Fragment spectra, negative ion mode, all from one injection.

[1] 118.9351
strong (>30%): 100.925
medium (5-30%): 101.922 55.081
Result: Reads as inorganic or metal-containing ion. This scan alone may not settle the call. Estimated probability 0.78. The spectrum may be mixed. RT 1223 s. Energy setting: 21.5.

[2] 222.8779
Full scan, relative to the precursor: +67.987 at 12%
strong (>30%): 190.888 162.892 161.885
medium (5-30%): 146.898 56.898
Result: Reads as inorganic or metal-containing ion. Estimated probability 0.80. RT 1224 s. Energy setting: 21.5.

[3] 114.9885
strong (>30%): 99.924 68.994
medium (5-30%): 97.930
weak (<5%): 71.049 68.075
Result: Reads as inorganic or metal-containing ion. This scan alone may not settle the call. Estimated probability 0.78. The spectrum may be mixed. RT 1224 s. Energy setting: 21.5.

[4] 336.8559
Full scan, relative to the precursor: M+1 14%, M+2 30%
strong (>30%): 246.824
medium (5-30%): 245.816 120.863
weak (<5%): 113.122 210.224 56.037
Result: Reads as inorganic or metal-containing ion. Estimated probability 0.65. RT 1224 s. Energy setting: 21.5.

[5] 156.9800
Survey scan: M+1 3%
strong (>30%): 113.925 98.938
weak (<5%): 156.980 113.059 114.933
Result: Reads as inorganic or metal-containing ion. Estimated probability 0.80. RT 1224 s. Energy setting: 21.5.

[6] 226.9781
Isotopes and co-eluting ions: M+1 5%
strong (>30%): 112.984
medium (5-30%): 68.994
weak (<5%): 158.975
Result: Reads as inorganic or metal-containing ion. This scan alone may not settle the call. Estimated probability 0.78. RT 1224 s. Energy setting: 21.5.

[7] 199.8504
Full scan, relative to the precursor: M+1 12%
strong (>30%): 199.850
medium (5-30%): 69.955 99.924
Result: Reads as inorganic or metal-containing ion. This scan alone may not settle the call. Estimated probability 0.78. RT 1224 s. Energy setting: 21.5.

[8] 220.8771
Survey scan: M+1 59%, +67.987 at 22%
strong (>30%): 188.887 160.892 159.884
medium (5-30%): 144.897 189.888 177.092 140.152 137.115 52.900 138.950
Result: Reads as inorganic or metal-containing ion. Estimated probability 0.80. RT 1225 s. Energy setting: 21.5.

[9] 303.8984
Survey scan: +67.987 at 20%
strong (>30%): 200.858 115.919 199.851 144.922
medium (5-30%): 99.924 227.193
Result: Reads as inorganic or metal-containing ion. Estimated probability 0.80. RT 1225 s. Energy setting: 21.5.

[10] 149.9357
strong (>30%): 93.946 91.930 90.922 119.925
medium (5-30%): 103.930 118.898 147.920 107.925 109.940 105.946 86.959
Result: Reads as inorganic or metal-containing ion. Estimated probability 0.80. RT 1225 s. Energy setting: 21.5.

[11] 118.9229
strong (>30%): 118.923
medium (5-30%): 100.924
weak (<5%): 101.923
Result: Reads as inorganic or metal-containing ion. This scan alone may not settle the call. Estimated probability 0.78. The spectrum may be mixed. RT 1225 s. Energy setting: 21.5.

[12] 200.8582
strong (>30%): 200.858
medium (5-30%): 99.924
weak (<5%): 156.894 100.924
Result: Reads as inorganic or metal-containing ion. This scan alone may not settle the call. Estimated probability 0.78. RT 1225 s. Energy setting: 21.5.

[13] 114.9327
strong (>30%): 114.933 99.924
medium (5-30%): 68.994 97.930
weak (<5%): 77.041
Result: Reads as inorganic or metal-containing ion. This scan alone may not settle the call. Estimated probability 0.78. RT 1225 s. Energy setting: 21.5.

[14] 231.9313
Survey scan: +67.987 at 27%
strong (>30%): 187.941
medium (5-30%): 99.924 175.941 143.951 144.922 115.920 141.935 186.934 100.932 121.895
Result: Reads as inorganic or metal-containing ion. Estimated probability 0.80. RT 1225 s. Energy setting: 21.5.

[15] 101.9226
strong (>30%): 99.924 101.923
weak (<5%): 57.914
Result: Reads as inorganic or metal-containing ion. This scan alone may not settle the call. Estimated probability 0.78. The spectrum may be mixed. RT 1226 s. Energy setting: 21.5.

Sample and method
Sample origin: Solanum lycopersicum
Acquired on: Thermo Q Exactive Plus Orbitrap
Extract: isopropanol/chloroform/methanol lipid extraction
Treatment: control (no waterlogging)
Material: roots
Method: C30 reversed phase, negative mode
Strain: Moneymaker
Study: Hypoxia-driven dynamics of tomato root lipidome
